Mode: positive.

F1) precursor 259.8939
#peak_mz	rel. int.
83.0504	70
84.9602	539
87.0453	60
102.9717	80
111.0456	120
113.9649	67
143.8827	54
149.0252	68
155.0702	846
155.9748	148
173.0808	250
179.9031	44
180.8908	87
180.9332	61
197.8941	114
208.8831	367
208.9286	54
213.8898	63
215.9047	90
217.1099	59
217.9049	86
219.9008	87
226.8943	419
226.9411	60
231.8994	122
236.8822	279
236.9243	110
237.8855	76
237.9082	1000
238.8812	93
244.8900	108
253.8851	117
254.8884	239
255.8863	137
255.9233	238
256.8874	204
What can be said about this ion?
Likely inorganic or metal-containing ion. tR 664 s.

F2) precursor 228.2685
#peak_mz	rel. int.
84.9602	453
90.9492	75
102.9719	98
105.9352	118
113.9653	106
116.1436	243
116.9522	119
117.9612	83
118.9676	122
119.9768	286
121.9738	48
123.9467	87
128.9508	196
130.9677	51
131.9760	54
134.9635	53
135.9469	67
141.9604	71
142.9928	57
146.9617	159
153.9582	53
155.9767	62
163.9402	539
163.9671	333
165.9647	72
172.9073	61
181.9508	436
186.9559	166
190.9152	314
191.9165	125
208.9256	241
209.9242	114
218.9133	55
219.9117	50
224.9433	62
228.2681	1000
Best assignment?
Tentative composition C15H34N+. Some main peaks are unassigned, so the spectrum may be mixed. tR 665 s.

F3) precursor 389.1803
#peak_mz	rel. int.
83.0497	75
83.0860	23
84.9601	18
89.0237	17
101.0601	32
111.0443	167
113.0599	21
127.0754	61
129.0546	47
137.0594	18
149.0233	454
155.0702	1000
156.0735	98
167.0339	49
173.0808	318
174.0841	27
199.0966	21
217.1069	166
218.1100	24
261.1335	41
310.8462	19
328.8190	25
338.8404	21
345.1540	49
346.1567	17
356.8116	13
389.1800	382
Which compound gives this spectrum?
Tentatively 1,4,7,14,17-pentaoxacyclotricosane-8,13,18,23-tetrone, O=C1CCCCC(=O)OCCOC(=O)CCCCC(=O)OCCOCCO1 (C18H28O9, [M+H]+). tR 662 s.
Peaks:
389.1800: C18H29O9+ (precursor)
345.1540: C16H25O8+
261.1335: C12H21O6+
217.1069: C10H17O5+
173.0808: C8H13O4+
167.0339: C8H7O4+
149.0233: C8H5O3+
129.0546: C6H9O3+
127.0754: C7H11O2+
111.0443: C6H7O2+
83.0497: C5H7O+
Structure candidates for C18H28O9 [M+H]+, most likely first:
1,4,7,14,17-pentaoxacyclotricosane-8,13,18,23-tetrone, O=C1CCCCC(=O)OCCOC(=O)CCCCC(=O)OCCOCCO1, p=0.65
none of these, p=0.35

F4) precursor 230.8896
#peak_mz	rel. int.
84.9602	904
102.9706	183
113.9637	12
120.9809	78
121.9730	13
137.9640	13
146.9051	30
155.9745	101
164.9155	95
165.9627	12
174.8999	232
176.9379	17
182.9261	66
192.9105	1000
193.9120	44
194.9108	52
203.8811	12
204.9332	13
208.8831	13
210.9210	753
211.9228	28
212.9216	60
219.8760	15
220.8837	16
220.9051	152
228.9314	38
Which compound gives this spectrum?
Likely inorganic or metal-containing ion. tR 663 s.

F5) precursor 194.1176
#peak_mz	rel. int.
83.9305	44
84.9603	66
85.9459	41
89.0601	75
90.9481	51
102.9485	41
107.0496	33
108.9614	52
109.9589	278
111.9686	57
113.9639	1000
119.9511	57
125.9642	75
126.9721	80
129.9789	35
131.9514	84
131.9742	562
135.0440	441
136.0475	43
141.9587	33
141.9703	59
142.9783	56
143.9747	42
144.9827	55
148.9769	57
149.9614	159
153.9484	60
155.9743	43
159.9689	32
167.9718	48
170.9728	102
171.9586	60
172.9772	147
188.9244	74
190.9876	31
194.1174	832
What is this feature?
Tentative composition C11H16NO2+. Some main peaks are unassigned, so the spectrum may be mixed. tR 668 s.

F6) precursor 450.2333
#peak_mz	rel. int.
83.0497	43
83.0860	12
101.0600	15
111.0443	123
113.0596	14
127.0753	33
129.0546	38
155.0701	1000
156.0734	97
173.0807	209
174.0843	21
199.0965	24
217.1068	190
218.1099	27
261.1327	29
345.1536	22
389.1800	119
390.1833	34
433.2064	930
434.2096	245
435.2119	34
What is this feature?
Likely 1,4,7,14,17,20-hexaoxacyclohexacosane-8,13,21,26-tetrone, O=C1CCCCC(=O)OCCOCCOC(=O)CCCCC(=O)OCCOCCO1 (C20H32O10, [M+NH4]+). Class: Carboxylic acids and derivatives. tR 662 s.
Peaks:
433.2064: C20H33O10+
389.1800: C18H29O9+
217.1068: C10H17O5+
173.0807: C8H13O4+
111.0443: C6H7O2+
83.0497: C5H7O+
Structure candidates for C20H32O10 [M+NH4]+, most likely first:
1,4,7,14,17,20-hexaoxacyclohexacosane-8,13,21,26-tetrone, O=C1CCCCC(=O)OCCOCCOC(=O)CCCCC(=O)OCCOCCO1, p=0.74
none of these, p=0.26

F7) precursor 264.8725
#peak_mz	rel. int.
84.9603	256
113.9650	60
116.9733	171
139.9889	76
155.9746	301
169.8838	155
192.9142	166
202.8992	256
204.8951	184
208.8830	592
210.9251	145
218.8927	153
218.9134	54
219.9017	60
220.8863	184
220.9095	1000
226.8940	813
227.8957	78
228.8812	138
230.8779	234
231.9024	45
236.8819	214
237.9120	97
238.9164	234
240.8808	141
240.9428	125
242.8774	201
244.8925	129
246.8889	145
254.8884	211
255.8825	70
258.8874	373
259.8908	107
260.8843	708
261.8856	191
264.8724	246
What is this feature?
Likely inorganic or metal-containing ion. tR 662 s.

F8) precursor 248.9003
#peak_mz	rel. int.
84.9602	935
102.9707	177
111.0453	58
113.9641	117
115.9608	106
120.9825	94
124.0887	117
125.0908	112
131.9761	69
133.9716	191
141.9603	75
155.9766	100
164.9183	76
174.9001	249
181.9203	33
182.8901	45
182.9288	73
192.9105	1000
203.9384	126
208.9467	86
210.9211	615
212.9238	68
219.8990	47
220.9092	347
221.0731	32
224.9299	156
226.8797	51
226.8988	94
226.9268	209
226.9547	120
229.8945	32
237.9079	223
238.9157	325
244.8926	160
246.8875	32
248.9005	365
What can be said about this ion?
Likely inorganic or metal-containing ion. tR 664 s.

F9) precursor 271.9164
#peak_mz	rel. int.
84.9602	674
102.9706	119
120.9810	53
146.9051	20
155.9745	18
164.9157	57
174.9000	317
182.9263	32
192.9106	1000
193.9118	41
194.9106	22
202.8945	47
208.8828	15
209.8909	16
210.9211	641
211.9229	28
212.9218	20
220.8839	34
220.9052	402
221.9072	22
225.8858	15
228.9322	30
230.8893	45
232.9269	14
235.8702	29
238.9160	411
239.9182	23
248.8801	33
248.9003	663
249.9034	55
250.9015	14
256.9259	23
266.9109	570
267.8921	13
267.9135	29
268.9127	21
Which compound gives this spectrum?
Likely inorganic or metal-containing ion. tR 669 s.

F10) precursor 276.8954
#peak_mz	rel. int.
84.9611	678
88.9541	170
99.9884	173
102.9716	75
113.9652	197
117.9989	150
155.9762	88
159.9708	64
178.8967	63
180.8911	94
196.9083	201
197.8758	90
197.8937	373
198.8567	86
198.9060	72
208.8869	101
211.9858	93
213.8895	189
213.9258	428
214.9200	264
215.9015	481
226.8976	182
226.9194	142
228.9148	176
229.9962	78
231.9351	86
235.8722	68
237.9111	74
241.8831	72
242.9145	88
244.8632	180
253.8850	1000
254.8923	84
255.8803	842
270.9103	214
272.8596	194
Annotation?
Likely inorganic or metal-containing ion. tR 665 s.

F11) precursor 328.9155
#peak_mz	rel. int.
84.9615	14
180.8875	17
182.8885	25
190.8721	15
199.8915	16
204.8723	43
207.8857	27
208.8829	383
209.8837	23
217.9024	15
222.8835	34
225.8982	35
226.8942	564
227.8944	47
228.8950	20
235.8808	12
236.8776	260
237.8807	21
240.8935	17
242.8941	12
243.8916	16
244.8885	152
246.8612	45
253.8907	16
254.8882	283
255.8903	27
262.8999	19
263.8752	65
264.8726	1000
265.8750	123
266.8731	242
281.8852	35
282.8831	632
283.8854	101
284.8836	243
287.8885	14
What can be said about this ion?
Likely inorganic or metal-containing ion. tR 663 s.

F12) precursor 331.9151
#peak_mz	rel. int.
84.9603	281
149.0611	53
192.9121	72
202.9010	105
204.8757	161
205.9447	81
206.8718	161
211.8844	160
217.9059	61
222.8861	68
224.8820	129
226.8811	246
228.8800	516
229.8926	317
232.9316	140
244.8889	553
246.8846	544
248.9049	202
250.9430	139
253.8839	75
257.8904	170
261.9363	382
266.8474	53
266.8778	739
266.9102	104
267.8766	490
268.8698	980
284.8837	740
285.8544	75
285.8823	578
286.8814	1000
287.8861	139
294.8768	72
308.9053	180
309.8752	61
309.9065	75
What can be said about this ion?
Likely inorganic or metal-containing ion. tR 665 s.

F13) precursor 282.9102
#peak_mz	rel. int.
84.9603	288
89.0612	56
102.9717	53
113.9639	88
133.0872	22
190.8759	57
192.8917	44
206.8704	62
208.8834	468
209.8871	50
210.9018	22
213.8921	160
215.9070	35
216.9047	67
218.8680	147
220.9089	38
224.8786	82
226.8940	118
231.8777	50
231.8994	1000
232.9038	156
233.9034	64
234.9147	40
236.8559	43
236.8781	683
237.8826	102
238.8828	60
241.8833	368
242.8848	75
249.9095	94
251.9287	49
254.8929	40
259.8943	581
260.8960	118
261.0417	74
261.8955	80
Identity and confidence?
Likely inorganic or metal-containing ion. tR 666 s.

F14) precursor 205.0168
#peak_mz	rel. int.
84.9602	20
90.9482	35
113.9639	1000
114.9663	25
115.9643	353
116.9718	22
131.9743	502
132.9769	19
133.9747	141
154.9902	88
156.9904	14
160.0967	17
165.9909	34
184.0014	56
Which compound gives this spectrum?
Likely inorganic or metal-containing ion. tR 665 s.

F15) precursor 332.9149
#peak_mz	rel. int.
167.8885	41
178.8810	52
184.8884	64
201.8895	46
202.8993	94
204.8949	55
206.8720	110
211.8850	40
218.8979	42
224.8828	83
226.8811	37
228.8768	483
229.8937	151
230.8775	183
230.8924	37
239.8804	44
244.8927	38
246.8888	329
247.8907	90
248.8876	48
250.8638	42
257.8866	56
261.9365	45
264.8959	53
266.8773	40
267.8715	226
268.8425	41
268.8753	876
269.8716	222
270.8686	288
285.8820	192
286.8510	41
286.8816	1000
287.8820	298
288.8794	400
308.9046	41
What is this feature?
Likely inorganic or metal-containing ion. tR 662 s.

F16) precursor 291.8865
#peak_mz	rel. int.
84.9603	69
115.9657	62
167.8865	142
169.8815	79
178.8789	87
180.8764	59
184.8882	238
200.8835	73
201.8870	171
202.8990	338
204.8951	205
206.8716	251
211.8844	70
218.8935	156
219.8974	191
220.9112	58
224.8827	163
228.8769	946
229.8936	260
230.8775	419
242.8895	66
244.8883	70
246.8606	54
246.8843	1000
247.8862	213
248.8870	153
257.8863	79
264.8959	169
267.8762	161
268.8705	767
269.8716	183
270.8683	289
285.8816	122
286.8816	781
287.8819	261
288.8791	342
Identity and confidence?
Likely inorganic or metal-containing ion. tR 662 s.

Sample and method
Source: Homo sapiens
Instrument: Q Exactive
Preparation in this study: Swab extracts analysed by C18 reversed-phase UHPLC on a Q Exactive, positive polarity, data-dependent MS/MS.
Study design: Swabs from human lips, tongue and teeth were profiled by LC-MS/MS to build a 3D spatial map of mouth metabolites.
Method: C18 RP-UHPLC, Q Exactive, positive mode
Material: mouth swab
Project: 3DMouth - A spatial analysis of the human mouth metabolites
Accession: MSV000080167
